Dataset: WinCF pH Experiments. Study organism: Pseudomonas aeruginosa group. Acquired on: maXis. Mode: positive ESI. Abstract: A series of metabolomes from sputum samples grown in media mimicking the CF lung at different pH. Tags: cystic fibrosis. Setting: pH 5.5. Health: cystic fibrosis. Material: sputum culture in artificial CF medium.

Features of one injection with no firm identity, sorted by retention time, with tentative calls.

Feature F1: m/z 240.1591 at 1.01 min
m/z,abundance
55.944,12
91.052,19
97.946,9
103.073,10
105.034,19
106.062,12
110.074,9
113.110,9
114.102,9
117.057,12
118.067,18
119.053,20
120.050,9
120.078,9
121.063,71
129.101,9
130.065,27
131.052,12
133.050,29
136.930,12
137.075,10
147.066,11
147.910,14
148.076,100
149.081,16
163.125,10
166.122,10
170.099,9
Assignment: Not annotated.

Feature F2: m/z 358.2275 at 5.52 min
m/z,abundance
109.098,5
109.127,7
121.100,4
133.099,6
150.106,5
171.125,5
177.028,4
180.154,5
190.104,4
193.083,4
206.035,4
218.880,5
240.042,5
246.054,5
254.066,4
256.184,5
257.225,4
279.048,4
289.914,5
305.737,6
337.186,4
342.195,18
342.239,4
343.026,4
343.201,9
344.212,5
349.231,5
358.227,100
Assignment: Tentative composition C24H28N3+.

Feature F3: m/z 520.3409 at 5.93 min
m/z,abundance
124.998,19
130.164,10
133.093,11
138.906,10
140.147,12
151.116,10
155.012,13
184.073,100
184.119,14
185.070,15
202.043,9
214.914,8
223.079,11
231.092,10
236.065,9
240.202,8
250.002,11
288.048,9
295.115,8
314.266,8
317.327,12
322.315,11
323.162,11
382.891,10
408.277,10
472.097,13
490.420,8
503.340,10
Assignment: Tentative composition C26H51NO7P+.

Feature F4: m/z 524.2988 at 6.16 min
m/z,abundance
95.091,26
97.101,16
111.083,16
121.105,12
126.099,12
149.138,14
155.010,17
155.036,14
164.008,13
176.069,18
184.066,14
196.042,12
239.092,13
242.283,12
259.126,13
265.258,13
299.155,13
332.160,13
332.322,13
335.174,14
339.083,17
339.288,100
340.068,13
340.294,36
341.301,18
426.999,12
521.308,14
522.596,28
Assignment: Tentatively the lipid LPS 18:1 (C24H46NO9P, [M+H]+).

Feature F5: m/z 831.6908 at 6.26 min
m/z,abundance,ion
104.113,7,
125.001,7,C2H6O4P+
133.924,6,
141.954,9,
164.933,9,
184.073,100,C5H15NO4P+
185.088,6,
217.067,7,
243.166,6,
253.176,12,
267.167,8,
283.027,8,
412.404,7,
413.268,7,
429.121,7,
449.290,6,
462.900,7,
486.948,5,
518.315,6,
519.264,6,
529.076,7,
549.962,5,
602.268,6,
629.617,7,C38H81N2O4+
638.983,9,
691.660,5,
775.195,5,
831.701,11,precursor
Assignment: Tentatively the lipid SM 42:0;O4 (C47H97N2O8P, [M+H-H2O]+). A better scan would help confirm this. (p = 0.66)

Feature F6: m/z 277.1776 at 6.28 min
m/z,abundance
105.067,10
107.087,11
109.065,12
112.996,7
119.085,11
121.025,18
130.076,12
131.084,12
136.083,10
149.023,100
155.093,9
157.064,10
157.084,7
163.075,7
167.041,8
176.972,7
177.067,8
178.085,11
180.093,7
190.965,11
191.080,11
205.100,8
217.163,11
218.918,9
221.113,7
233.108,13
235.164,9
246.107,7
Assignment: Tentative composition C15H26NaO3+.

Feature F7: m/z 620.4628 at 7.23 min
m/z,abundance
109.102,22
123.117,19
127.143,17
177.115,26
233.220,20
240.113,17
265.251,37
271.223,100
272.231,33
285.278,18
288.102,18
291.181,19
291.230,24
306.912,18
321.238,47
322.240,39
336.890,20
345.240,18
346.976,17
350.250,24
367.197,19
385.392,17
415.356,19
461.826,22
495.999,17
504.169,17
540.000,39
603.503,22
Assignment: Tentative composition C33H67NO7P+. A better scan would help confirm this. Some main peaks are unassigned, so the spectrum may be mixed.

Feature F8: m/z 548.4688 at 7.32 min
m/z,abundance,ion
87.993,5,
104.069,6,
133.102,5,C10H13+
138.904,5,
172.934,6,
189.162,5,
192.159,7,C9H22NO3+
219.175,80,C15H23O+
220.179,5,
221.183,9,
222.077,5,
230.099,6,
249.148,5,C15H21O3+
269.913,6,
270.279,100,C17H36NO+
271.281,17,
295.140,5,
305.213,16,C19H29O3+
306.212,5,
310.201,6,C17H28NO4+
313.203,6,
359.250,5,
366.265,5,C21H36NO4+
369.017,6,
401.231,6,
515.313,5,
516.903,6,
548.468,90,precursor
Assignment: Tentative composition C34H62NO4+. A better scan would help confirm this. (p = 0.67)

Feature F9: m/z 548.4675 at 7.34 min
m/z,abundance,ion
140.141,6,
161.129,4,
164.920,5,
187.947,4,
196.992,4,
205.134,4,
213.111,4,
219.175,44,C15H23O+
220.177,5,
230.171,4,
256.114,4,
262.790,6,
270.279,100,C17H36NO+
271.282,15,
284.105,4,
289.283,4,
295.303,4,
305.211,5,C19H29O3+
308.290,4,
355.279,5,
357.248,4,
375.152,4,
430.122,4,
492.402,4,
530.444,5,
545.364,4,
546.347,4,
548.468,80,precursor
Assignment: Tentative composition C34H62NO4+. A better scan would help confirm this. (p = 0.75)

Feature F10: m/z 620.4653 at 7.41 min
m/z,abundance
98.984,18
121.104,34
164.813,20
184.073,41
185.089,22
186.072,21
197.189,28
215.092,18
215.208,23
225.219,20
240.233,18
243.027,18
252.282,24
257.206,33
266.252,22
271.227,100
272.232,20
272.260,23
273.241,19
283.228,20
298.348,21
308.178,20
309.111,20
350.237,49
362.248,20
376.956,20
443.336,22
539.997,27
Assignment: Tentative composition C33H67NO7P+.

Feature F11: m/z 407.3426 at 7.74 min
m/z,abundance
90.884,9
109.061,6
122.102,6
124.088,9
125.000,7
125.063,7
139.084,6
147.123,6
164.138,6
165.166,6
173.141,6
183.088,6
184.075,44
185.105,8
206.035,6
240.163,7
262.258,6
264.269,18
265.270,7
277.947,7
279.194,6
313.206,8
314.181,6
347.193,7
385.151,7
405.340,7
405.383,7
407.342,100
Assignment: Fragments with one fitting formula: 147.123 C5H15N4O+.

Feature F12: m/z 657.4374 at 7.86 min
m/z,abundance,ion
149.059,6,C9H9O2+
163.115,5,
178.114,5,
205.118,6,
219.175,9,C15H23O+
259.171,20,
260.168,10,
264.266,7,
267.123,86,C14H19O5+
268.128,18,
323.186,100,C18H27O5+
324.190,30,
325.190,5,
379.241,7,
415.174,29,C23H27O7+
416.179,11,
433.187,30,C23H29O8+
434.186,5,
443.253,5,
471.234,21,
472.243,7,
520.503,8,
527.303,29,C31H43O7+
528.298,11,
529.318,7,C31H45O7+
557.400,5,C38H53O3+
582.258,5,
584.371,6,
Assignment: Ion C39H61O8+, likely [M+H]+ of C39H60O8; structure open. Likely class: Benzene and substituted derivatives. (p = 0.89).
Candidates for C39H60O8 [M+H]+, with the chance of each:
CC(C)(C)c1cc(CCC(=O)OCC(CO)(CO)COC(=O)CCc2cc(C(C)(C)C)c(O)c(C(C)(C)C)c2)cc(C(C)(C)C)c1O: 0.55
CC(C)(C)c1cc(CCC(=O)OCC(C)(COC(=O)CCc2cc(C(C)(C)C)c(O)c(C(C)(C)C)c2)C(O)O)cc(C(C)(C)C)c1O: 0.07
something else: 0.38

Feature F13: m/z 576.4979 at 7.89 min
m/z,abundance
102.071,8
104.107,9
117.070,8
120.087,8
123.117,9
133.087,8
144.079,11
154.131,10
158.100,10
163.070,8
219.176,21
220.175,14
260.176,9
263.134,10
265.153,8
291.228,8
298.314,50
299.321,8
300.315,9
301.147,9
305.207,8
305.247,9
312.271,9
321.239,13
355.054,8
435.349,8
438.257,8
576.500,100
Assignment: Fragments with one fitting formula: 133.087 C6H13O3+, 123.117 C9H15+, 117.070 C9H9+, 104.107 C5H14NO+.

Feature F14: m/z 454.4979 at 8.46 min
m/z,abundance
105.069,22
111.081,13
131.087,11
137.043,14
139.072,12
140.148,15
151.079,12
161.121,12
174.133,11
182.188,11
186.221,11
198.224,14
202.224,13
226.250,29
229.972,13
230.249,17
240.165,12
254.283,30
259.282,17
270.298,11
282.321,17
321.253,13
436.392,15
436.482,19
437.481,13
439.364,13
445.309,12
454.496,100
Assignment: Tentative composition C30H64NO+. Some main peaks are unassigned, so the spectrum may be mixed.

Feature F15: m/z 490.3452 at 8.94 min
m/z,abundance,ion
112.066,5,
118.091,7,
128.109,5,
132.104,5,
140.146,6,
185.148,5,
191.155,4,C12H19N2+
195.063,5,
233.154,4,C15H21O2+
249.059,5,
254.180,5,
305.128,27,C19H17N2O2+
324.185,4,
361.049,4,
361.192,100,C23H25N2O2+
361.265,5,C25H33N2+
362.193,31,
362.259,4,C24H32N3+
363.202,7,
369.341,4,
394.207,5,
401.339,5,
417.255,43,C27H33N2O2+
418.256,12,
443.290,4,
447.332,5,
473.322,9,
475.333,7,
Assignment: Tentative composition C31H44N3O2+. A better scan would help confirm this. (p = 0.89)
